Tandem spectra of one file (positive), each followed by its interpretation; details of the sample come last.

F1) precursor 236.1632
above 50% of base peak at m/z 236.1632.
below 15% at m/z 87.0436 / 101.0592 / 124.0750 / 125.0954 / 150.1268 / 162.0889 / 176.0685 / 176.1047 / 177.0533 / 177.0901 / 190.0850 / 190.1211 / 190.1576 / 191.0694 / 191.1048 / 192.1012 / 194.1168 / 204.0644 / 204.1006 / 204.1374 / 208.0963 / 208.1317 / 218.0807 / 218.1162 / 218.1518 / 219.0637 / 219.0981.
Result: Ion formula probably C14H22NO2+. It comes off at 247 s.

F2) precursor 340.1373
above 50% of base peak at m/z 248.0902 [C13H14NO4+ loss of C3H8O3] / 252.1412 / 266.1009 [C13H16NO5+ loss of C3H6O2] / 325.1690 / 340.1368 [C16H22NO7+ precursor].
15-50% at m/z 88.0388 [C3H6NO2+] / 166.0849 [C9H12NO2+] / 206.0800 [C11H12NO3+] / 280.1163 [C14H18NO5+ loss of C2H4O2] / 305.0999 [C16H17O6+ loss of H2O + NH3] / 305.1368 / 308.1108 [C15H18NO6+ loss of CH4O] / 310.1461 / 322.1271 [C16H20NO6+ loss of H2O] / 323.1516.
below 15% at m/z 116.0698 [C5H10NO2+] / 162.0900 [C10H12NO+] / 175.1103 [C12H15O+] / 203.1052 [C13H15O2+] / 251.1380 / 262.1063 [C14H16NO4+ loss of C2H6O3] / 276.1232 / 287.1261 / 290.1011 [C15H16NO5+ loss of CH6O2] / 294.1327 [C15H20NO5+ loss of CH2O2] / 322.1632 / 322.2002 / 323.1074.
Result: Likely formula C16H21NO7 ([M+H]+, ion C16H22NO7+). It comes off at 236 s.

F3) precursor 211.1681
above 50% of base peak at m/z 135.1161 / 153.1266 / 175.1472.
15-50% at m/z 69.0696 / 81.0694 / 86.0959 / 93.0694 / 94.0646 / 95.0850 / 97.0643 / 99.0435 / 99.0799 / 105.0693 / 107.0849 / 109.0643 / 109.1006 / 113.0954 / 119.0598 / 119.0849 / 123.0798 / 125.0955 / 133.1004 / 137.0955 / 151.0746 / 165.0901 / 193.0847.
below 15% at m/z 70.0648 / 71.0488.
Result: Precursor loses 2 H2O to 175.1472. By mass alone: 153.1266 C10H17O+, 137.0955 C9H13O+, 135.1161 C10H15+, 125.0955 C8H13O+, 123.0798 C8H11O+, 113.0954 C7H13O+, 109.1006 C8H13+, 109.0643 C7H9O+, 107.0849 C8H11+, 99.0799 C6H11O+, 99.0435 C5H7O2+, 97.0643 C6H9O+, 95.0850 C7H11+, 93.0694 C7H9+, 81.0694 C6H9+, 71.0488 C4H7O+, 69.0696 C5H9+. It comes off at 239 s.

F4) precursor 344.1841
above 50% of base peak at m/z 148.1112 [C10H14N+] / 344.1839 [C20H26NO4+ precursor].
below 15% at m/z 291.1214 / 309.0953 / 309.1317 / 327.1422.
Result: Ion formula probably C20H26NO4+. It comes off at 238 s.

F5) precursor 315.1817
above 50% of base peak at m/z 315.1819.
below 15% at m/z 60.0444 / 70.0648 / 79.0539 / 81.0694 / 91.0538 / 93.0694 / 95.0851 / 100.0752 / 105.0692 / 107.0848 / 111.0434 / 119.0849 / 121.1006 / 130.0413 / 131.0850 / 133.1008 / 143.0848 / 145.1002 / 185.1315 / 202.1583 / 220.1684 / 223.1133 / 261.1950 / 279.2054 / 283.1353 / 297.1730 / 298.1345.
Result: Precursor loses HCl to 279.2054. By mass alone: 145.1002 C11H13+, 143.0848 C11H11+, 133.1008 C10H13+, 131.0850 C10H11+, 121.1006 C9H13+, 119.0849 C9H11+, 111.0434 C6H7O2+, 107.0848 C8H11+, 105.0692 C8H9+, 100.0752 C5H10NO+, 95.0851 C7H11+, 93.0694 C7H9+, 91.0538 C7H7+, 81.0694 C6H9+, 79.0539 C6H7+, 70.0648 C4H8N+, 60.0444 C2H6NO+. Often a marker: 70.0648 (proline immonium); isomers are possible. It comes off at 243 s.

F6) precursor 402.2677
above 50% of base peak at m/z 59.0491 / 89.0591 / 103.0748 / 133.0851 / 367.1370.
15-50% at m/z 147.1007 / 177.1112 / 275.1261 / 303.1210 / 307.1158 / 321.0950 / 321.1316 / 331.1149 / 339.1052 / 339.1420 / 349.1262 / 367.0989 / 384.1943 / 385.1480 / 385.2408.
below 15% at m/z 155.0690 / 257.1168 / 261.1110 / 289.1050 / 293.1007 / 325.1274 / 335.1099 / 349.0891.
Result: [M+NH4]+ of C17H36O9; best candidate, uncertain: COCCOCCOCCOCCOCCOCCOCCOCCO. It comes off at 242 s.

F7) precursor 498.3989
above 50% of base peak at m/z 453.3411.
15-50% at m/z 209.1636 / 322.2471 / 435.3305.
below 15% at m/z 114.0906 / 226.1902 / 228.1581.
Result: Precursor loses C2H7N to 453.3411. By mass alone: 114.0906 C6H12NO+. It comes off at 243 s.

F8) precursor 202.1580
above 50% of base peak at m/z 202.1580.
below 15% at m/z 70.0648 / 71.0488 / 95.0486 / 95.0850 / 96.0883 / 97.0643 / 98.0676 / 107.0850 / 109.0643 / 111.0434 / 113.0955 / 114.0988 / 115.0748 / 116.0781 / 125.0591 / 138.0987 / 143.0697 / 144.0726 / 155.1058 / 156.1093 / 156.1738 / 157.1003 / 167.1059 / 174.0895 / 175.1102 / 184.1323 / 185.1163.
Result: By mass alone: 157.1003 C12H13+, 107.0850 C8H11+, 95.0850 C7H11+, 70.0648 C4H8N+. It comes off at 248 s.

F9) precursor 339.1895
above 50% of base peak at m/z 339.1898 [C17H27N2O5+ precursor].
15-50% at m/z 251.1376 [C13H19N2O3+ loss of C4H8O2] / 324.1661 [C16H24N2O5+•].
below 15% at m/z 264.1449 / 265.1531 [C14H21N2O3+ loss of C3H6O2] / 293.1459 / 309.1425 [C15H21N2O5+ loss of C2H6] / 321.1386.
Result: Ion formula probably C17H27N2O5+. This scan alone may not settle the call. It comes off at 236 s.

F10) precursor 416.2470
above 50% of base peak at m/z 117.0539 [C5H9O3+].
15-50% at m/z 59.0491 [C3H7O+] / 89.0592 [C4H9O2+] / 133.0853 [C6H13O3+].
below 15% at m/z 161.0799 [C7H13O4+] / 177.1112 [C8H17O4+] / 399.2201 [C17H35O10+ loss of NH3].
Result: [M+NH4]+ of C17H34O10; a weak lead is COC(=O)COCCOCCOCCOCCOCCOCCOCCO or something close to it. Likely class: Carboxylic acids and derivatives. It comes off at 246 s.
Ranked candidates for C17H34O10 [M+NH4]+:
COC(=O)COCCOCCOCCOCCOCCOCCOCCO (0.38)
other (0.62)

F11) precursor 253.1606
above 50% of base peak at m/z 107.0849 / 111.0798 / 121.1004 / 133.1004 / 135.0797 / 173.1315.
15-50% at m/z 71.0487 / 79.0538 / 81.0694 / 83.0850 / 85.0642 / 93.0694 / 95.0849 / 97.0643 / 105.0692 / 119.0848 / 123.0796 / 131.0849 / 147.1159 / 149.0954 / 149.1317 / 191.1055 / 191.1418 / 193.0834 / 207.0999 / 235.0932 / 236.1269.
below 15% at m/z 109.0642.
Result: Formula candidates: C15H25OS+, score 0.50. Under C15H25OS+: fragments: 191.1418 C13H19O+, 173.1315 C13H17+, 149.1317 C11H17+, 149.0954 C10H13O+, 147.1159 C11H15+, 135.0797 C9H11O+, 133.1004 C10H13+, 131.0849 C10H11+, 123.0796 C8H11O+, 121.1004 C9H13+, 119.0848 C9H11+, 111.0798 C7H11O+, 109.0642 C7H9O+, 107.0849 C8H11+, 105.0692 C8H9+, 97.0643 C6H9O+, 95.0849 C7H11+, 93.0694 C7H9+, 85.0642 C5H9O+, 83.0850 C6H11+, 81.0694 C6H9+, 79.0538 C6H7+, 71.0487 C4H7O+. It comes off at 235 s.

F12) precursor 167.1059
above 50% of base peak at m/z 84.9592.
15-50% at m/z 107.0849 [C8H11+ loss of C2H4O2] / 109.0642 [C7H9O+ loss of C3H6O] / 121.1005 [C9H13+ loss of CH2O2] / 149.0953 [C10H13O+ loss of H2O] / 167.1057 [C10H15O2+ precursor].
below 15% at m/z 79.0538 [C6H7+ loss of C4H8O2] / 81.0695 [C6H9+ loss of C4H6O2] / 85.0643 [C5H9O+ loss of C5H6O] / 91.0536 [C7H7+ loss of C3H8O2] / 93.0694 [C7H9+ loss of C3H6O2] / 102.9697 / 105.0694 [C8H9+ loss of C2H6O2] / 121.0643 [C8H9O+ loss of C2H6O] / 123.0798 [C8H11O+ loss of C2H4O] / 123.1162 [C9H15+ loss of CO2] / 125.0591 [C7H9O2+ loss of C3H6] / 125.0954 [C8H13O+ loss of C2H2O] / 125.9856 / 131.0848 [C10H11+ loss of 2 H2O] / 139.0747 [C8H11O2+ loss of C2H4] / 139.1110 [C9H15O+ loss of CO].
Result: Composition C10H15O2+; not identified further. It comes off at 239 s.

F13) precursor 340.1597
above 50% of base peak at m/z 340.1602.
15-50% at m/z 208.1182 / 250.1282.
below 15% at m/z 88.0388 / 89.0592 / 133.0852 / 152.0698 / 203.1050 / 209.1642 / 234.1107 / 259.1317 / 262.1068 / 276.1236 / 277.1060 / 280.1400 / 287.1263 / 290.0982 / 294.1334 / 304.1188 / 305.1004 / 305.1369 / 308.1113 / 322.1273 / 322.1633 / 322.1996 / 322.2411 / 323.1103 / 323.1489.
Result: Precursor loses C2H4O2 to 280.1400, C5H8O4 to 208.1182. By mass alone: 133.0852 C6H13O3+, 89.0592 C4H9O2+, 88.0388 C3H6NO2+. Often a marker: 133.0852 (polyethylene glycol unit); isomers are possible. It comes off at 243 s.

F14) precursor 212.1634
above 50% of base peak at m/z 212.1624 [C12H22NO2+ precursor].
15-50% at m/z 94.0646 [C6H8N+] / 113.0590 [C6H9O2+ loss of C6H13N] / 119.0597 / 124.0750 [C7H10NO+ loss of C5H12O] / 133.1004 [C10H13+ loss of C2H9NO2] / 151.1109 [C10H15O+ loss of C2H7NO] / 183.1370 [C11H19O2+ loss of CH3N].
below 15% at m/z 69.0696 [C5H9+] / 70.0648 [C4H8N+] / 93.0693 [C7H9+] / 95.0485 [C6H7O+] / 97.0642 [C6H9O+] / 98.0594 [C5H8NO+] / 107.0849 [C8H11+] / 109.0642 [C7H9O+] / 109.1006 [C8H13+] / 121.1003 [C9H13+ loss of C3H9NO2] / 135.0797 [C9H11O+ loss of C3H11NO] / 149.0954 [C10H13O+ loss of C2H9NO] / 152.0690 / 153.0902 [C9H13O2+ loss of C3H9N] / 155.0694 / 167.1058 [C10H15O2+ loss of C2H7N] / 177.0901 / 194.1163 / 195.0891 / 195.1008.
Result: Ion formula probably C12H22NO2+. It comes off at 240 s.

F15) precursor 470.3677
above 50% of base peak at m/z 453.3410 [C24H45N4O4+ loss of NH3].
15-50% at m/z 322.2473 [C18H32N3O2+] / 435.3306 [C24H43N4O3+ loss of H2O + NH3].
below 15% at m/z 114.0907 [C6H12NO+] / 209.1635 [C12H21N2O+].
Result: [M+NH4]+ of C24H44N4O4; best candidate, uncertain: O=C1CCCCCNC(=O)CCCCCNC(=O)CCCCCNC(=O)CCCCCN1. Likely class: Lactams. It comes off at 242 s.
Ranked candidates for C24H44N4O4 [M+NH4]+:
O=C1CCCCCNC(=O)CCCCCNC(=O)CCCCCNC(=O)CCCCCN1 (0.63)
other (0.37)

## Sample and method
Listed for the study as a whole: environmental samples, Synechococcus
Acquired on: Q Exactive Plus
Study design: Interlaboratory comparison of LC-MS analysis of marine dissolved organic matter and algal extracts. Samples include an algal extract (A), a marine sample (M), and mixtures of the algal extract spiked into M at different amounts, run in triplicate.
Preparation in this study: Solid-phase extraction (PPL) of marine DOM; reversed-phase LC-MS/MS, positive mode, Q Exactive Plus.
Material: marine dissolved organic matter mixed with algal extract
Method: positive mode MS2, Q Exactive Plus
Project: DOM Inter-Laboratory-LCMS-2021-Lab030
Tags: DOM, Interlab study
